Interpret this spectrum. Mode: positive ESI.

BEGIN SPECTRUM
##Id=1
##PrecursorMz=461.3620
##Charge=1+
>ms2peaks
- moz=149.023 i=100 ann=C8H5O3+
- moz=452.542 i=3
- moz=327.849 i=3
- moz=237.109 i=3
- moz=133.854 i=3
- moz=218.938 i=3
- moz=420.433 i=3
- moz=277.828 i=3
- moz=330.011 i=3
- moz=263.840 i=3
- moz=109.101 i=3
- moz=335.965 i=2
- moz=335.946 i=2
END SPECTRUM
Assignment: Tentative composition C29H49O4+. It comes off at 3279 s.
Possible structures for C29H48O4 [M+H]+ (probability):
  1-O-decyl 2-O-undecyl benzene-1,2-dicarboxylate, CCCCCCCCCCCOC(=O)c1ccccc1C(=O)OCCCCCCCCCC (0.13)
  1-O-hexadecyl 2-O-(3-methylbutyl) benzene-1,2-dicarboxylate, CCCCCCCCCCCCCCCCOC(=O)c1ccccc1C(=O)OCCC(C)C (0.05)
  1-O-decyl 2-O-(9-methyldecyl) benzene-1,2-dicarboxylate, CCCCCCCCCCOC(=O)c1ccccc1C(=O)OCCCCCCCCC(C)C (0.05)
  CCCCCCCCCCCCCOC(=O)c1ccccc1C(=O)OC(C)CCCC(C)C (0.04)
  1-O-hexadecyl 2-O-(2-methylbutyl) benzene-1,2-dicarboxylate, CCCCCCCCCCCCCCCCOC(=O)c1ccccc1C(=O)OCC(C)CC (0.04)
  none of these (0.69)

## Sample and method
Organism: Homo sapiens
MS platform: LTQ Orbitrap Velos
Method: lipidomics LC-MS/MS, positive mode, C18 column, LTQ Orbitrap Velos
Time: 0 h
Material: cultured lung cells, lipid extract
Extract: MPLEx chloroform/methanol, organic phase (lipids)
Treatment: pandemic H1N1 influenza virus (Cal04)
Strain: Calu-3
Dataset: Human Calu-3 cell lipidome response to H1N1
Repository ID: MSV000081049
